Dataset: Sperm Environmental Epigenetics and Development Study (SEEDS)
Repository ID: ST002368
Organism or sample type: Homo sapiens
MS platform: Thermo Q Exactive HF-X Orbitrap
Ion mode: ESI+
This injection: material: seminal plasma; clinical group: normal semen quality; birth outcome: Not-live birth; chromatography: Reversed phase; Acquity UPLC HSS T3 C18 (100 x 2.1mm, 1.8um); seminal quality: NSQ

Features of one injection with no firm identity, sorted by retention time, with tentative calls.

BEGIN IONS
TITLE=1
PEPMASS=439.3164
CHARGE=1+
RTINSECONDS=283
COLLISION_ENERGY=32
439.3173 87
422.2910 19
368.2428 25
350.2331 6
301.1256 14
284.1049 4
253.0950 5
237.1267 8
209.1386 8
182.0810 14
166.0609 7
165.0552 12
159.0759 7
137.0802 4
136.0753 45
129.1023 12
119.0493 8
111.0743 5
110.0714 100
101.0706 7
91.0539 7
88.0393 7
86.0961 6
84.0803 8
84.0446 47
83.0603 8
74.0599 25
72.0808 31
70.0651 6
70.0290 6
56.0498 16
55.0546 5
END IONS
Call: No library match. No formula scored well. Fragments with one fitting formula: 159.0759 C6H11N2O3+, 129.1023 C6H13N2O+, 110.0714 C5H8N3+, 101.0706 C4H9N2O+, 91.0539 C7H7+, 88.0393 C3H6NO2+, 86.0961 C5H12N+, 84.0803 C5H10N+, 84.0446 C4H6NO+, 83.0603 C4H7N2+, 74.0599 C3H8NO+, 72.0808 C4H10N+, 70.0651 C4H8N+, 70.0290 C3H4NO+, 56.0498 C3H6N+. The spectrum may be mixed.

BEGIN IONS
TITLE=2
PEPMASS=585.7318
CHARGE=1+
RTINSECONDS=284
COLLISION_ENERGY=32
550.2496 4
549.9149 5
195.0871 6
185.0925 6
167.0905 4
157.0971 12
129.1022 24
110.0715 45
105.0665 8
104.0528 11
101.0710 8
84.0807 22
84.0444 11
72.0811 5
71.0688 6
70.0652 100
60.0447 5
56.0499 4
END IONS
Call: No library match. No formula scored well. Fragments with one fitting formula: 157.0971 C7H13N2O2+, 129.1022 C6H13N2O+, 110.0715 C5H8N3+, 105.0665 C3H9N2O2+, 101.0710 C4H9N2O+, 84.0807 C5H10N+, 84.0444 C4H6NO+, 70.0652 C4H8N+.

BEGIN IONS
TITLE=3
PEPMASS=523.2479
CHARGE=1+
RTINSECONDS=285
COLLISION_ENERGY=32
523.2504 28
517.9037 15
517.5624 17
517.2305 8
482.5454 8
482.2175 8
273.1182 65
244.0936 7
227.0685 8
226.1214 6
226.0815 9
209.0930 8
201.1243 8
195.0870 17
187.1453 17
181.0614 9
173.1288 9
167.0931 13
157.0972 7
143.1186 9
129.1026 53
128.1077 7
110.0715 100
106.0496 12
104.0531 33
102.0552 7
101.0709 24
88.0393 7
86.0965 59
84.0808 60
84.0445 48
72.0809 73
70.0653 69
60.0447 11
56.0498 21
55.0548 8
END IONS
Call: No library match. No formula scored well. Fragments with one fitting formula: 173.1288 C8H17N2O2+, 167.0931 C7H11N4O+, 157.0972 C7H13N2O2+, 143.1186 C7H15N2O+, 129.1026 C6H13N2O+, 110.0715 C5H8N3+, 106.0496 C3H8NO3+, 102.0552 C4H8NO2+, 101.0709 C4H9N2O+, 88.0393 C3H6NO2+, 86.0965 C5H12N+, 84.0808 C5H10N+, 84.0445 C4H6NO+, 72.0809 C4H10N+, 70.0653 C4H8N+, 60.0447 C2H6NO+, 56.0498 C3H6N+, 55.0548 C4H7+.
